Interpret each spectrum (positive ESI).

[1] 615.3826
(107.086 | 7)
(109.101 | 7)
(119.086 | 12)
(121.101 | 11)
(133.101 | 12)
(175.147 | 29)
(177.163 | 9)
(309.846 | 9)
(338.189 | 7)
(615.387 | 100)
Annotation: Small ions: 133.101 C10H13+, 121.101 C9H13+, 119.086 C9H11+, 109.101 C8H13+, 107.086 C8H11+. Retention 7.5 min.

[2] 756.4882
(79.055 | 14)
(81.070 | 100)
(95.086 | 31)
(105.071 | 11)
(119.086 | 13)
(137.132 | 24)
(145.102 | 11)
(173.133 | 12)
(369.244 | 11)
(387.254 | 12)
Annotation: C40H70NO12+; most likely C40H66O12 as [M+NH4]+. No structure assigned. Estimated probability 0.90. Retention 8.1 min.
Annotated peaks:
  79.055 C6H7+
  81.070 C6H9+
  95.086 C7H11+
  105.071 C8H9+
  119.086 C9H11+
  137.132 C10H17+
  145.102 C11H13+
  173.133 C13H17+
  369.244 C24H33O3+
  387.254 C24H35O4+

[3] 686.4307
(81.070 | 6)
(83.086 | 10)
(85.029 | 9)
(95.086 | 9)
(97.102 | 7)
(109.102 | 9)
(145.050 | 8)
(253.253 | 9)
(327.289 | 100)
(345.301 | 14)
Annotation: Ion formula probably C32H64NO14+. Retention 6.1 min.
Annotated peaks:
  81.070 C6H9+
  83.086 C6H11+
  85.029 C4H5O2+
  95.086 C7H11+
  97.102 C7H13+
  109.102 C8H13+
  145.050 C6H9O4+
  253.253 C17H33O+
  327.289 C20H39O3+
  345.301 C20H41O4+

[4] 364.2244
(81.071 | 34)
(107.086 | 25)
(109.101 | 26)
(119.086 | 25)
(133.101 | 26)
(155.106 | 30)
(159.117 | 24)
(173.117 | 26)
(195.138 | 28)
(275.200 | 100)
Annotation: Ion formula probably C18H35ClNO4+. Estimated probability 0.74. Retention 5.0 min.
Annotated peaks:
  81.071 C6H9+
  107.086 C8H11+
  109.101 C8H13+
  119.086 C9H11+
  133.101 C10H13+
  155.106 C9H15O2+
  159.117 C12H15+
  173.117 C9H17O3+ loss of C9H18ClNO
  195.138 C12H19O2+ loss of C6H16ClNO2

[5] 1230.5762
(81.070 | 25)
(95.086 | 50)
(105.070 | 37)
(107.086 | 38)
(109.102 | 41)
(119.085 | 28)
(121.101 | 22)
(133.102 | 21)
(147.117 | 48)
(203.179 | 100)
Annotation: Small ions: 147.117 C11H15+, 133.102 C10H13+, 121.101 C9H13+, 119.085 C9H11+, 109.102 C8H13+, 107.086 C8H11+, 105.070 C8H9+, 95.086 C7H11+, 81.070 C6H9+. Retention 4.5 min.

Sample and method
Organism: Stachytarpheta cayennensis
Mass spectrometer: Q Exactive
Preparation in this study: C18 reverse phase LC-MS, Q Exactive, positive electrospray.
Latitude and longitude as deposited: 21.59 N, 157.96 W
Material: plant
Extract: methanol-water (4:1)
Method: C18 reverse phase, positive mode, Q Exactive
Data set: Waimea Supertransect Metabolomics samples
